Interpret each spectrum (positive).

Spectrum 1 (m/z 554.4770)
312.253 ... 100% = C18H34NO3+ | 142.938 ... 63% | 511.286 ... 34% | 237.222 ... 33% = C16H29O+ | 330.262 ... 33% = C18H36NO4+
554.484 ... 28% | 313.262 ... 22% | 326.268 ... 22% = C19H36NO3+ | 76.040 ... 17% = C2H6NO2+ | 264.266 ... 14% = C18H34N+
219.205 ... 12% | 97.102 ... 10% = C7H13+ | 552.383 ... 9% | 149.136 ... 9% | 513.286 ... 8%
282.279 ... 7% = C18H36NO+ | 536.518 ... 7% | 135.114 ... 6%
Annotation?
Tentatively CC(C)CCCCCCCCCCCC(=O)OC(CCCCCCCCCCC(C)C)CC(=O)NCC(=O)O or a related isomer (C33H63NO5, [M+H]+). (p = 0.51). Observed at 13.4 min.
Possible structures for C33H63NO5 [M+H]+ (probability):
- CC(C)CCCCCCCCCCCC(=O)OC(CCCCCCCCCCC(C)C)CC(=O)NCC(=O)O: 0.22
- Topostin B-553, CCCCCCCCCCCCCC(CC(=O)NCC(=O)O)OC(=O)CCCCCCCCCCCC(C)C: 0.12
- other: 0.66

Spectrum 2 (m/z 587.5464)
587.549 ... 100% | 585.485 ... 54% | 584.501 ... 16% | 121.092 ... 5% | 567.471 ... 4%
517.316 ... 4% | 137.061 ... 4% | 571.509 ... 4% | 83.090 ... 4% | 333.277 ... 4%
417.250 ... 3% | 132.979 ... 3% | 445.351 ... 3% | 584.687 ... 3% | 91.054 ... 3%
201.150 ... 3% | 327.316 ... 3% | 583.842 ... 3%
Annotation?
Tentative composition C36H72N2NaO2+. Another ion of the same compound would help confirm this. Observed at 13.3 min.

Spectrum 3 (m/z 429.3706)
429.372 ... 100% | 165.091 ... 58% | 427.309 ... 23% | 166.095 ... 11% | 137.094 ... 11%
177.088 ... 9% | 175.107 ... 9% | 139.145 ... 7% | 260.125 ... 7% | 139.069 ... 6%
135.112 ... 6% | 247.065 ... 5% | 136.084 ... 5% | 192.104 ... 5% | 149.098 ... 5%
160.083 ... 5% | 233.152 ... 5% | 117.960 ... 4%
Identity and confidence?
Composition C29H49O2+; not identified further. Observed at 13.5 min.

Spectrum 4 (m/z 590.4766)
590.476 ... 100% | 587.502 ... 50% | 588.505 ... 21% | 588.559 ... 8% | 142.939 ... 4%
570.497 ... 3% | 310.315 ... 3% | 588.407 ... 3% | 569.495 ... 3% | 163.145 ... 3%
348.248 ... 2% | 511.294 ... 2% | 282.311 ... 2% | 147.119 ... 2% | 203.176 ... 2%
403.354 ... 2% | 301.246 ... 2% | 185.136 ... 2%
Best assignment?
Composition C34H65NNaO5+; not identified further. Another ion of the same compound would help confirm this. Observed at 13.7 min.

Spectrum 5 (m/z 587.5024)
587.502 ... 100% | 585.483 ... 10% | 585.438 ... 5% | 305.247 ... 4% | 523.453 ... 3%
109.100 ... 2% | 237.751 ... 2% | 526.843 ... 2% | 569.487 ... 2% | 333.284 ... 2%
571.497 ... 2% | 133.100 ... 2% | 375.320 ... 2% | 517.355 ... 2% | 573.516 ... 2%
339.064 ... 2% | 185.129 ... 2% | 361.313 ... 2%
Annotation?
Tentative composition C38H67O4+. This scan alone may not settle the call. Observed at 13.6 min.

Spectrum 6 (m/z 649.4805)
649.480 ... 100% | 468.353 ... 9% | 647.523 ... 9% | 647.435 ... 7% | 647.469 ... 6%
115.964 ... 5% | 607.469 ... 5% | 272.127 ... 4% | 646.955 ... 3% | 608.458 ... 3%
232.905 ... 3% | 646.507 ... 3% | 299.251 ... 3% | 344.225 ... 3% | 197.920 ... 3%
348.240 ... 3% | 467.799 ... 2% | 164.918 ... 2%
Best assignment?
Tentative composition C40H66NaO5+. Another ion of the same compound would help confirm this. Observed at 13.5 min.

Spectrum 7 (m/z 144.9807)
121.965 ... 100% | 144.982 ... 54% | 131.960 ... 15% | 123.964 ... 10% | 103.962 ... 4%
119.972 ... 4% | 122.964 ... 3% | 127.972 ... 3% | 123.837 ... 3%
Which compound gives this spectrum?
Reads as inorganic or metal-containing ion. This scan alone may not settle the call. (p = 0.77). Observed at 13.4 min.

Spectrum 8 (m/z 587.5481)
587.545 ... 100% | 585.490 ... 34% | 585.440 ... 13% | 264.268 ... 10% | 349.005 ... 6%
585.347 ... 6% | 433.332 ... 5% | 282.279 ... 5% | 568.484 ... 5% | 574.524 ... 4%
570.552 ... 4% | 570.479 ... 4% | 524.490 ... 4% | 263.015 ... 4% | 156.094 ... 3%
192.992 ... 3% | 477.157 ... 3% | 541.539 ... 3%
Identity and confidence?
Composition C36H72N2NaO2+; not identified further. Another ion of the same compound would help confirm this. Observed at 13.4 min.

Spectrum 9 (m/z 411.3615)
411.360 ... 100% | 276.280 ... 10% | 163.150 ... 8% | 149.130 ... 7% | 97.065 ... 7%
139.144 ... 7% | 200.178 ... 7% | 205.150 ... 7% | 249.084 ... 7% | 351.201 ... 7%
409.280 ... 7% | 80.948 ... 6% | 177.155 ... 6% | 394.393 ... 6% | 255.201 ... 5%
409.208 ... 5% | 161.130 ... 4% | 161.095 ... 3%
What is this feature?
Tentative composition C29H47O+. This scan alone may not settle the call. Observed at 13.4 min.

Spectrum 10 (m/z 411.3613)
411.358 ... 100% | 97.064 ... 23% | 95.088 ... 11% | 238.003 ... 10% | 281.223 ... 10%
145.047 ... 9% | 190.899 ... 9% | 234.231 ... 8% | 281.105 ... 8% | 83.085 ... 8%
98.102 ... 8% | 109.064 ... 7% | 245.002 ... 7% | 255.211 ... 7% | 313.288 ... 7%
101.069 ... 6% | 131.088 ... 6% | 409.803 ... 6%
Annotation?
Composition C29H47O+; not identified further. This scan alone may not settle the call. Observed at 13.4 min.

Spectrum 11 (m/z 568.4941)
326.268 ... 100% = C19H36NO3+ | 568.490 ... 37% = precursor | 344.277 ... 28% = C19H38NO4+ | 76.040 ... 23% = C2H6NO2+ | 566.458 ... 22%
566.576 ... 15% | 565.467 ... 13% | 566.425 ... 13% | 327.264 ... 11% | 251.237 ... 10% = C17H31O+
565.564 ... 9% | 282.291 ... 8% | 283.286 ... 7% | 328.272 ... 7% | 151.146 ... 7% = C11H19+
121.102 ... 7% = C9H13+ | 300.286 ... 7% = C18H38NO2+ | 345.292 ... 7%
Best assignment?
Ion C34H66NO5+, likely [M+H]+ of C34H65NO5; structure open. (p = 0.80). Observed at 13.7 min.
Possible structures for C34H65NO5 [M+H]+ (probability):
- 2-(7-icosanoyloxydodecanoylamino)acetic acid, CCCCCCCCCCCCCCCCCCCC(=O)OC(CCCCC)CCCCCC(=O)NCC(=O)O: 0.06
- 2-(9-undecanoyloxyhenicosanoylamino)acetic acid, CCCCCCCCCCCCC(CCCCCCCC(=O)NCC(=O)O)OC(=O)CCCCCCCCCC: 0.06
- 2-(8-hexadecanoyloxyhexadecanoylamino)acetic acid, CCCCCCCCCCCCCCCC(=O)OC(CCCCCCCC)CCCCCCC(=O)NCC(=O)O: 0.05
- 2-(9-decanoyloxydocosanoylamino)acetic acid, CCCCCCCCCCCCCC(CCCCCCCC(=O)NCC(=O)O)OC(=O)CCCCCCCCC: 0.05
- 2-(9-dodecanoyloxyicosanoylamino)acetic acid, CCCCCCCCCCCC(=O)OC(CCCCCCCCCCC)CCCCCCCC(=O)NCC(=O)O: 0.05
- other: 0.73

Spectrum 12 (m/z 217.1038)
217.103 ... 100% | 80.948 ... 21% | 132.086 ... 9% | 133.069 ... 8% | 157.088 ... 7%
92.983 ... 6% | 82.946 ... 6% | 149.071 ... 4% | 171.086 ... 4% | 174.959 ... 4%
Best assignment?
Reads as inorganic or metal-containing ion. This scan alone may not settle the call. (p = 0.78). Observed at 13.7 min.

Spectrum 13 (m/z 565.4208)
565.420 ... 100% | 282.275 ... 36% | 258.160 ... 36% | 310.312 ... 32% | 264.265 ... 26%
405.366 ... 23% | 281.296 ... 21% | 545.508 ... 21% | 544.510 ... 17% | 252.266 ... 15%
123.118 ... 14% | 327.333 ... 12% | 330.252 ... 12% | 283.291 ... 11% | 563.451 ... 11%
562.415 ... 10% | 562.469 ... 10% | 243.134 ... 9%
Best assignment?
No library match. Formula: undetermined. Observed at 13.3 min.

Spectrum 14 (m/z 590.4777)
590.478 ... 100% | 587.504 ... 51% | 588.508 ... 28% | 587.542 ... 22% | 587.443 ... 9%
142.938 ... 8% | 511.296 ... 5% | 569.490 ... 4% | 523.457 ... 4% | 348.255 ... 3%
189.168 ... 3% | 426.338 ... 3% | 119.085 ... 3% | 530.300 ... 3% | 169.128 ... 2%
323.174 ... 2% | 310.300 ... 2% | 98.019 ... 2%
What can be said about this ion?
Tentative composition C34H65NNaO5+. Another ion of the same compound would help confirm this. Observed at 13.7 min.

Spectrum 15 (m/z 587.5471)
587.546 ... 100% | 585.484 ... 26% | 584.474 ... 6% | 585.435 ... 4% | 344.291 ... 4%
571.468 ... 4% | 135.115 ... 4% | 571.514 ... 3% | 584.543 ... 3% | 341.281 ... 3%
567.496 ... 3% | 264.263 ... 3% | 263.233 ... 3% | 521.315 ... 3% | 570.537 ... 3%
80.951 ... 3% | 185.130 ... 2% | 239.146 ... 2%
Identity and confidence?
Composition C36H72N2NaO2+; not identified further. Another ion of the same compound would help confirm this. Observed at 13.4 min.

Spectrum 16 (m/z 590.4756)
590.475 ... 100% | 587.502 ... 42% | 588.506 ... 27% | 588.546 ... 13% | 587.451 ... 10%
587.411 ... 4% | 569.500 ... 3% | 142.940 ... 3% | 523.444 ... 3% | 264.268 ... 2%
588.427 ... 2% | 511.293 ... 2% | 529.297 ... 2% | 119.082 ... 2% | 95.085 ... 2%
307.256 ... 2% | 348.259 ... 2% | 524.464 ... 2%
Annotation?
Tentative composition C34H65NNaO5+. This scan alone may not settle the call. Observed at 13.6 min.

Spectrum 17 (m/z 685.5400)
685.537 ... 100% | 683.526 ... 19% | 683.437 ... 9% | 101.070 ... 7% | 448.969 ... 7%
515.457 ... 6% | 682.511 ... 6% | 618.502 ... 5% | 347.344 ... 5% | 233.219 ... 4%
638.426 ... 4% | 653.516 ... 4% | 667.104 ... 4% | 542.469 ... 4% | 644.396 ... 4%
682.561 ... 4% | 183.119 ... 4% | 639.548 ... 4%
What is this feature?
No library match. Formula: undetermined. Neutral losses: CH4O to 653.516. Low-mass fragments fit 101.070 C4H9N2O+. Observed at 13.7 min.

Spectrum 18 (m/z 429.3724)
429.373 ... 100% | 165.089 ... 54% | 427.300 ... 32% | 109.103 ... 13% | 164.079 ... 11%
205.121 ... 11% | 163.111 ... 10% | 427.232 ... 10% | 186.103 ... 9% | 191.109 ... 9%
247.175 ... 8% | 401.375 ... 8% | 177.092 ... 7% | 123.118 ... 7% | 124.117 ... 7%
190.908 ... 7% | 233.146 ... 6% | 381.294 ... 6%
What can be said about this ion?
Composition C29H49O2+; not identified further. Observed at 13.5 min.

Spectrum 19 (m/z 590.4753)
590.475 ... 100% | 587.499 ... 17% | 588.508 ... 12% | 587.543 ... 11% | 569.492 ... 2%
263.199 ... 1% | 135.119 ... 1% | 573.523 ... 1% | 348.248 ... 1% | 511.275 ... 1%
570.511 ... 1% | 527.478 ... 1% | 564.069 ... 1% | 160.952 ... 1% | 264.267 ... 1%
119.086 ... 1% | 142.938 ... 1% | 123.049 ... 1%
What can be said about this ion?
Tentative composition C34H65NNaO5+. Another ion of the same compound would help confirm this. Observed at 13.6 min.

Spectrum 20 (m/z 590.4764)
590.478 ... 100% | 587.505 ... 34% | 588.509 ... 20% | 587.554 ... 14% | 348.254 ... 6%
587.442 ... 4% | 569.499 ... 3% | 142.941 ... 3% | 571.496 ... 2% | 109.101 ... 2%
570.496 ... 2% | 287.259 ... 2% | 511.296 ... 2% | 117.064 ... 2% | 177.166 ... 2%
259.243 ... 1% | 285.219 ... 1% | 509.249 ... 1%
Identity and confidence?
Composition C34H65NNaO5+; not identified further. Another ion of the same compound would help confirm this. Observed at 13.7 min.

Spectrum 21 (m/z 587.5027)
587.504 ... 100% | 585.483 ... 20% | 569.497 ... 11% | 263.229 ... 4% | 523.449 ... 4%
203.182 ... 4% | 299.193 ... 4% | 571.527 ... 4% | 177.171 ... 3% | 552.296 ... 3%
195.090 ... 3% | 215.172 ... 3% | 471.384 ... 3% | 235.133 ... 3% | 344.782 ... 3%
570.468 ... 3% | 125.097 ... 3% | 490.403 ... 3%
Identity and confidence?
Tentative composition C38H67O4+. This scan alone may not settle the call. Observed at 13.5 min.

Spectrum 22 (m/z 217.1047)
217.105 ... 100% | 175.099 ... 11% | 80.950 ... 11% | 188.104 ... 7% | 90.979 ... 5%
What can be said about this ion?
Reads as inorganic or metal-containing ion. This scan alone may not settle the call. (p = 0.73). Observed at 13.7 min.

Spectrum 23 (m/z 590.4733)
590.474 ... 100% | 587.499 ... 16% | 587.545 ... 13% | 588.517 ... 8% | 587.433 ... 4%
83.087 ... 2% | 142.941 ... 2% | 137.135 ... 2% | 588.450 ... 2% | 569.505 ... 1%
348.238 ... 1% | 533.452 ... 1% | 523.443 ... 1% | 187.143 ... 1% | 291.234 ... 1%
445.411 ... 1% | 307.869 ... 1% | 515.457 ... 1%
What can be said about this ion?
Tentative composition C34H65NNaO5+. Another ion of the same compound would help confirm this. Observed at 13.7 min.

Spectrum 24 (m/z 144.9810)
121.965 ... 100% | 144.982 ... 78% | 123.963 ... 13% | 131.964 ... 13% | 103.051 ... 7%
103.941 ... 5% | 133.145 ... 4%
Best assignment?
Reads as inorganic or metal-containing ion. (p = 0.80). Observed at 13.3 min.

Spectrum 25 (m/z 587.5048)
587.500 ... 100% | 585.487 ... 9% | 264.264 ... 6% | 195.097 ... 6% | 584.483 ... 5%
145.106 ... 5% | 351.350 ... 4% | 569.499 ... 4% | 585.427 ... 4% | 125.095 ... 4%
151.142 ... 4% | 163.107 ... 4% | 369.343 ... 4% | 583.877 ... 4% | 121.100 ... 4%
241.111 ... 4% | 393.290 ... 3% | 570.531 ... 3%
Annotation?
Tentative composition C38H67O4+. This scan alone may not settle the call. Observed at 13.5 min.

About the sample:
Source: Mus musculus
Acquired on: maXis
Time: 5 months
Strain: C57Bl/6
Antibiotics: none
Health: FVB, NASH driven HCC
Method: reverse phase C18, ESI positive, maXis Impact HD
Material: feces
Extract: ethanol-water (9:1)
Treatment: high-fat diet
Data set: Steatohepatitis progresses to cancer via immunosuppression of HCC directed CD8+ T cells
